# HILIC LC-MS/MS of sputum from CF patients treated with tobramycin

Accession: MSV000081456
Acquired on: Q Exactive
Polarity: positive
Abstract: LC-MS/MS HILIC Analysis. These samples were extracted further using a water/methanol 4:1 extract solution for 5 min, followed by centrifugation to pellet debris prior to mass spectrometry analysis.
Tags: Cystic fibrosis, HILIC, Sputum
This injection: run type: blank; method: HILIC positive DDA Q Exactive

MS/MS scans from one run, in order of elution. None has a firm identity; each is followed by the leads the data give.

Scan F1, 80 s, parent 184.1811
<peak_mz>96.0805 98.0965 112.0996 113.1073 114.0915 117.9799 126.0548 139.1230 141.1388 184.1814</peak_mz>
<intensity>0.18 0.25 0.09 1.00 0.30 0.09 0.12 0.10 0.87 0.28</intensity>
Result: Ion C10H22N3+, likely [M+H]+ of C10H21N3; structure open.
Annotated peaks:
96.0805: C6H10N+
98.0965: C6H12N+
113.1073: C6H13N2+
139.1230: C8H15N2+
141.1388: C8H17N2+
184.1814: C10H22N3+ precursor

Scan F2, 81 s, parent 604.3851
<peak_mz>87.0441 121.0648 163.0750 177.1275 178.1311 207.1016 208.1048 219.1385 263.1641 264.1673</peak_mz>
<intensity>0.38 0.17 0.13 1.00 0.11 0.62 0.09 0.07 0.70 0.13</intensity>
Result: Likely Cc1cc(CCC(=O)OCCOCCOCCOC(=O)CCc2cc(C)c(O)c(C(C)(C)C)c2)cc(C(C)(C)C)c1O (C34H50O8, [M+NH4]+). Likely class: Benzene and substituted derivatives.
Ranked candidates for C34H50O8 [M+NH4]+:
Cc1cc(CCC(=O)OCCOCCOCCOC(=O)CCc2cc(C)c(O)c(C(C)(C)C)c2)cc(C(C)(C)C)c1O 85%
none of these 15%
Annotated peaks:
87.0441: C4H7O2+
121.0648: C8H9O+
163.0750: C10H11O2+
177.1275: C12H17O+
207.1016: C12H15O3+
219.1385: C14H19O2+
263.1641: C16H23O3+

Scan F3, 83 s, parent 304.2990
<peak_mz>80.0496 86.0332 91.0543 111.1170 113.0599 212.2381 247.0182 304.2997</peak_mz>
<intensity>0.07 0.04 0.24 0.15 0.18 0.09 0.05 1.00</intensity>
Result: Best ion formula, uncertain: C21H38N+. Likely class: Benzene and substituted derivatives.
Annotated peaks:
80.0496: C5H6N+
91.0543: C7H7+
111.1170: C8H15+
212.2381: C14H30N+
304.2997: C21H38N+ precursor

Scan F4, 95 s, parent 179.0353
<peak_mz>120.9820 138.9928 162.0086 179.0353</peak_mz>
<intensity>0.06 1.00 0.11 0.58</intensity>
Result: Probably not a sample metabolite as such: iron adduct ion, FeC3H13N3O2+.

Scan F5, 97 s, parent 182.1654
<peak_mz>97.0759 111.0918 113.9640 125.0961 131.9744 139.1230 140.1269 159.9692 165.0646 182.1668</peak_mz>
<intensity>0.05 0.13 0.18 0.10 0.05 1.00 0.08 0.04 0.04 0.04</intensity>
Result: Ion C10H20N3+, likely [M+H]+ of C10H19N3; structure open.
Annotated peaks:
97.0759: C5H9N2+
111.0918: C6H11N2+
139.1230: C8H15N2+
182.1668: C10H20N3+ precursor

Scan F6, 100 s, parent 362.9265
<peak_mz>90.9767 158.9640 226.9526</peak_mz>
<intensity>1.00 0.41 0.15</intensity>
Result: Probably not a sample metabolite as such: salt cluster ion, C5H5O10Na6+.

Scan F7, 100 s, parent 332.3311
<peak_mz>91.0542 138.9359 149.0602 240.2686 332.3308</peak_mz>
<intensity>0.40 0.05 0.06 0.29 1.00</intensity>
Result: [M]+ of C23H42N; a weak lead is Benzyl-dimethyl-tetradecylammonium, CCCCCCCCCCCCCC[N+](C)(C)Cc1ccccc1 or something close to it. Likely class: Benzene and substituted derivatives.
Ranked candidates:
Benzyl-dimethyl-tetradecylammonium, CCCCCCCCCCCCCC[N+](C)(C)Cc1ccccc1 as [M]+ 60%
Piptamine(antibiotic), CCCCCCCCCCCCCCCN(C)Cc1ccccc1 as [M+H]+ 5%
N-benzylhexadecan-1-amine, CCCCCCCCCCCCCCCCNCc1ccccc1 as [M+H]+ 3%
none of these 32%
Annotated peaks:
91.0542: C7H7+
240.2686: C16H34N+
332.3308: C23H42N+ precursor

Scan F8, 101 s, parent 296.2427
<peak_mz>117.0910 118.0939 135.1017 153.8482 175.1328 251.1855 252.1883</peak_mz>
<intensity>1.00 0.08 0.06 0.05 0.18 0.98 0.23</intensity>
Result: Tentatively CCOCC(C)OCC(C)OCC(C)OCC(C)O (C14H30O5, [M+NH4]+). Likely class: Organooxygen compounds.
Ranked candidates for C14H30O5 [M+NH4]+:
CCOCC(C)OCC(C)OCC(C)OCC(C)O 61%
2-[2-[2-(2-ethoxypropoxy)propoxy]propoxy]propan-1-ol, CCOC(C)COC(C)COC(C)COC(C)CO 6%
none of these 33%
Annotated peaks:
117.0910: C6H13O2+
135.1017: C6H15O3+
251.1855: C12H27O5+

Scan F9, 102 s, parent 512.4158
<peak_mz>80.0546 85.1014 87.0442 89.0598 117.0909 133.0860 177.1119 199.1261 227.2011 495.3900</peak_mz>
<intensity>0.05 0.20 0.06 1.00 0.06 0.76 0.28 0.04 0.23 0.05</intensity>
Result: [M+NH4]+ of C26H54O8; a weak lead is Dodecylheptaglycol, CCCCCCCCCCCCOCCOCCOCCOCCOCCOCCOCCO or something close to it. Likely class: Organooxygen compounds.
Ranked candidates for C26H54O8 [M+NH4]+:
Dodecylheptaglycol, CCCCCCCCCCCCOCCOCCOCCOCCOCCOCCOCCO 68%
none of these 32%
Annotated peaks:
85.1014: C6H13+
87.0442: C4H7O2+
89.0598: C4H9O2+
117.0909: C6H13O2+
133.0860: C6H13O3+
177.1119: C8H17O4+
227.2011: C14H27O2+
495.3900: C26H55O8+

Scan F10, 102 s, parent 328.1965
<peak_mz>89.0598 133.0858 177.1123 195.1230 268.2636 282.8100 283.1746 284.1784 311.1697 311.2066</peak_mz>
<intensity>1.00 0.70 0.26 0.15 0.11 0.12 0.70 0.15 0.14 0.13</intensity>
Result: Tentatively O=COCCOCCOCCOCCOCCOCCO (C13H26O8, [M+NH4]+).
Ranked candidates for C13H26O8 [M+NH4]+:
O=COCCOCCOCCOCCOCCOCCO 60%
none of these 40%
Annotated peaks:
89.0598: C4H9O2+
133.0858: C6H13O3+
177.1123: C8H17O4+
195.1230: C8H19O5+
283.1746: C12H27O7+
311.1697: C13H27O8+

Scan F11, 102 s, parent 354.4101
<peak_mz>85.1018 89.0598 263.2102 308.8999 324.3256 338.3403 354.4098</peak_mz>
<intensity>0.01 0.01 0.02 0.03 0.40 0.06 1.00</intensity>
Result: Best ion formula, uncertain: C24H52N+.

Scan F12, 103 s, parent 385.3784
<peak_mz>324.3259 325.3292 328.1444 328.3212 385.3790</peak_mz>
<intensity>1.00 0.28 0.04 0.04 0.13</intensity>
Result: Ion C23H49N2O2+, likely [M+H]+ of C23H48N2O2; structure open.
Ranked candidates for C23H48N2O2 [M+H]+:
N,N-dimethyl-3-(octadecanoylamino)propan-1-amine oxide, CCCCCCCCCCCCCCCCCC(=O)NCCC[N+](C)(C)[O-] 28%
N-[2-(2-hydroxyethylamino)ethyl]nonadecanamide, CCCCCCCCCCCCCCCCCCC(=O)NCCNCCO 5%
CC(C)CCCCCCCCCCCCCCC(=O)NCCC[N+](C)(C)[O-] 5%
N-[3-(2-hydroxyethylamino)propyl]octadecanamide, CCCCCCCCCCCCCCCCCC(=O)NCCCNCCO 3%
none of these 59%
Annotated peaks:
324.3259: C21H42NO+
328.3212: C20H42NO2+
385.3790: C23H49N2O2+ precursor

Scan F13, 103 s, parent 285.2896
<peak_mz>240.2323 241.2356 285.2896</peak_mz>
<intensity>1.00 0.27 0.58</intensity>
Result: [M+H]+ of C17H36N2O; probably N-[3-(Dimethylamino)propyl]dodecanamide, CCCCCCCCCCCC(=O)NCCCN(C)C or a near isomer. Likely class: Fatty Acyls.
Ranked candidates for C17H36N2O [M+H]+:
N-[3-(Dimethylamino)propyl]dodecanamide, CCCCCCCCCCCC(=O)NCCCN(C)C 90%
none of these 10%
Annotated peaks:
240.2323: C15H30NO+
285.2896: C17H37N2O+ precursor

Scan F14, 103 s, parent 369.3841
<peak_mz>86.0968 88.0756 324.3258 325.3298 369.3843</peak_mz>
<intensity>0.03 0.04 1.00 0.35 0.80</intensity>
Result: [M+H]+ of C23H48N2O; a weak lead is Stearamidopropyl dimethylamine, CCCCCCCCCCCCCCCCCC(=O)NCCCN(C)C or something close to it. Likely class: Fatty Acyls.
Ranked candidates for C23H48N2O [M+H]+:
Stearamidopropyl dimethylamine, CCCCCCCCCCCCCCCCCC(=O)NCCCN(C)C 46%
N-[3-(dimethylamino)propyl]-16-methylheptadecanamide, CC(C)CCCCCCCCCCCCCCC(=O)NCCCN(C)C 3%
none of these 51%
Annotated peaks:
88.0756: C4H10NO+
324.3258: C21H42NO+
369.3843: C23H49N2O+ precursor

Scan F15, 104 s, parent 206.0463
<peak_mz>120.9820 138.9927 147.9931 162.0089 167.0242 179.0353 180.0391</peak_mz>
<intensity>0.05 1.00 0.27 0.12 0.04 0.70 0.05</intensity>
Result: Probably not a sample metabolite as such: iron adduct ion, FeC4H14N4O2+.

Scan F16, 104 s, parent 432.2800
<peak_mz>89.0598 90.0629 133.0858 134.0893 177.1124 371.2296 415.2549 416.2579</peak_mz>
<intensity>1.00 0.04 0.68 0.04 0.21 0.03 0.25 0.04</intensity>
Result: Likely Nonaethylene glycol, OCCOCCOCCOCCOCCOCCOCCOCCOCCO (C18H38O10, [M+NH4]+). Likely class: Organooxygen compounds.
Ranked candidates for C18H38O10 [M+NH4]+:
Nonaethylene glycol, OCCOCCOCCOCCOCCOCCOCCOCCOCCO 87%
none of these 13%
Annotated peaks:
89.0598: C4H9O2+
133.0858: C6H13O3+
177.1124: C8H17O4+
415.2549: C18H39O10+

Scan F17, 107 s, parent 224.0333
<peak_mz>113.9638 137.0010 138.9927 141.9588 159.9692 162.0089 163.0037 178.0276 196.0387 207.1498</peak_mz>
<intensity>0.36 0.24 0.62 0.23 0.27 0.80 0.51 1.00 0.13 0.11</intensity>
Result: Probably not a sample metabolite as such: iron adduct ion, FeC4H14N3O4+.

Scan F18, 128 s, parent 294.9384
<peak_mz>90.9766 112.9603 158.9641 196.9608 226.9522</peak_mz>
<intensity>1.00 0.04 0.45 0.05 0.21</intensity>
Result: Likely inorganic or metal-containing ion.

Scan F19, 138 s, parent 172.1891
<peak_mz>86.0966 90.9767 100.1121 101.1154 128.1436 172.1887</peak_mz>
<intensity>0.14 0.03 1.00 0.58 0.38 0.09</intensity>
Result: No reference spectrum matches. No formula scored well.

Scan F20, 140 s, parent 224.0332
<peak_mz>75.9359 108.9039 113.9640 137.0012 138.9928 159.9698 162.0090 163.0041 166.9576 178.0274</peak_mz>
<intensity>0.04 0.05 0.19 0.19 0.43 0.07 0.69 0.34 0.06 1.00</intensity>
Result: Probably not a sample metabolite as such: iron adduct ion, FeC4H14N3O4+.

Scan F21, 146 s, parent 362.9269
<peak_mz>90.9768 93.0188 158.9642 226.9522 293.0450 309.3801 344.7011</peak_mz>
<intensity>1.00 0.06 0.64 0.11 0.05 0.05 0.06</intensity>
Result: Probably not a sample metabolite as such: salt cluster ion, C5H5O10Na6+.

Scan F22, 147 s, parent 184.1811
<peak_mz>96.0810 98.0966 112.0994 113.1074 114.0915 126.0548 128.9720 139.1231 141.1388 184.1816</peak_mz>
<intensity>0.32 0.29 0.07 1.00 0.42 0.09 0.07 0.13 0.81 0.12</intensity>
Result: Ion C10H22N3+, likely [M+H]+ of C10H21N3; structure open.
Annotated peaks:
96.0810: C6H10N+
98.0966: C6H12N+
113.1074: C6H13N2+
139.1231: C8H15N2+
141.1388: C8H17N2+
184.1816: C10H22N3+ precursor

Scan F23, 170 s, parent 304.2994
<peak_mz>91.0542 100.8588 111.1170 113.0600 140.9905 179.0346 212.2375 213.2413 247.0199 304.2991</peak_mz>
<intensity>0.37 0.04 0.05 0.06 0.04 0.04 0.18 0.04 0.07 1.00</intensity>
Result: Composition C21H38N+; not identified further. Likely class: Benzene and substituted derivatives. This scan alone may not settle the call.
Annotated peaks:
91.0542: C7H7+
111.1170: C8H15+
212.2375: C14H30N+
304.2991: C21H38N+ precursor

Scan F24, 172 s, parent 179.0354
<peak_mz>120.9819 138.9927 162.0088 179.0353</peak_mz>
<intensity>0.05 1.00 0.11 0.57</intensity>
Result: Probably not a sample metabolite as such: iron adduct ion, FeC3H13N3O2+.

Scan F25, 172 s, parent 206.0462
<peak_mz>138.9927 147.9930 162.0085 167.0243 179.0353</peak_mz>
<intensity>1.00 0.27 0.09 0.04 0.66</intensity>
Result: Probably not a sample metabolite as such: iron adduct ion, FeC4H14N4O2+.

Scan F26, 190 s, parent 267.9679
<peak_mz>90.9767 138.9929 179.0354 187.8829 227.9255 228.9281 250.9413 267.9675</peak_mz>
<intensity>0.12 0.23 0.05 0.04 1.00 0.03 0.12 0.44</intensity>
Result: Likely inorganic or metal-containing ion.

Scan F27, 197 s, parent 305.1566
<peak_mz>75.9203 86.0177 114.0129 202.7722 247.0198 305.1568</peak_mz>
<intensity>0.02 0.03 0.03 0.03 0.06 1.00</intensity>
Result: Composition C12H26NaO7+; not identified further. Another ion of the same compound would help confirm this.

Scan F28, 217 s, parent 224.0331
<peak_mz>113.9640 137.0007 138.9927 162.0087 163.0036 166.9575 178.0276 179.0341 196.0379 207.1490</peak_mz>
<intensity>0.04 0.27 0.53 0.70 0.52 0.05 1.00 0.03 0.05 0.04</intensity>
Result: Probably not a sample metabolite as such: iron adduct ion, FeC4H14N3O4+.

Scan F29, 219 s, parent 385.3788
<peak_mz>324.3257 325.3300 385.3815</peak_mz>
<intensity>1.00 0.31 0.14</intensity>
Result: [M+H]+ of C23H48N2O2; a weak lead is N,N-dimethyl-3-(octadecanoylamino)propan-1-amine oxide, CCCCCCCCCCCCCCCCCC(=O)NCCC[N+](C)(C)[O-] or something close to it. Likely class: Fatty Acyls.
Ranked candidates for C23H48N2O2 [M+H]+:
N,N-dimethyl-3-(octadecanoylamino)propan-1-amine oxide, CCCCCCCCCCCCCCCCCC(=O)NCCC[N+](C)(C)[O-] 59%
CC(C)CCCCCCCCCCCCCCC(=O)NCCC[N+](C)(C)[O-] 5%
none of these 36%
Annotated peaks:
324.3257: C21H42NO+
385.3815: C23H49N2O2+ precursor

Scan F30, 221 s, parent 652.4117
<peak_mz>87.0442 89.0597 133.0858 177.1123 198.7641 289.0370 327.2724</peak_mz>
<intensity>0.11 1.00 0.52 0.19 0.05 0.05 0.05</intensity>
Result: Likely HO-PEG14-OH, OCCOCCOCCOCCOCCOCCOCCOCCOCCOCCOCCOCCOCCOCCO (C28H58O15, [M+NH4]+). Likely class: Organooxygen compounds.
Ranked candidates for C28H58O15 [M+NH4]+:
HO-PEG14-OH, OCCOCCOCCOCCOCCOCCOCCOCCOCCOCCOCCOCCOCCOCCO 85%
none of these 15%
Annotated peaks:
87.0442: C4H7O2+
89.0597: C4H9O2+
133.0858: C6H13O3+
177.1123: C8H17O4+

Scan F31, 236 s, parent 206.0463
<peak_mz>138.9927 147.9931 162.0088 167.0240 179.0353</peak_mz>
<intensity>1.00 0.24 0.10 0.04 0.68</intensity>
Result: Probably not a sample metabolite as such: iron adduct ion, FeC4H14N4O2+.

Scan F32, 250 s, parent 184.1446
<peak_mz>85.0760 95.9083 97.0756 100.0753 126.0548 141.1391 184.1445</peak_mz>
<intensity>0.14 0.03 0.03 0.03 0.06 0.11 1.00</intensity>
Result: Best ion formula, uncertain: C9H18N3O+.
Ranked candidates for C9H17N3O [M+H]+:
CCCCN1CCCN=C1C=NO 18%
none of these 82%
Annotated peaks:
85.0760: C4H9N2+
97.0756: C5H9N2+
100.0753: C5H10NO+
141.1391: C8H17N2+
184.1445: C9H18N3O+ precursor

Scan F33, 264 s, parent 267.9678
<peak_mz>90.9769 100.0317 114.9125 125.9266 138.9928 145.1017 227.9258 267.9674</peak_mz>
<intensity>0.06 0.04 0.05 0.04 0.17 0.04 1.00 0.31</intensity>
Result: Likely inorganic or metal-containing ion.

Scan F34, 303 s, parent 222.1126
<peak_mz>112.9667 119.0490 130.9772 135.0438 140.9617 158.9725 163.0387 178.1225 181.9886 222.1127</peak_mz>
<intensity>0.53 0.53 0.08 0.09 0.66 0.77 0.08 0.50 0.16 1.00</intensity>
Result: Best ion formula, uncertain: C12H16NO3+.
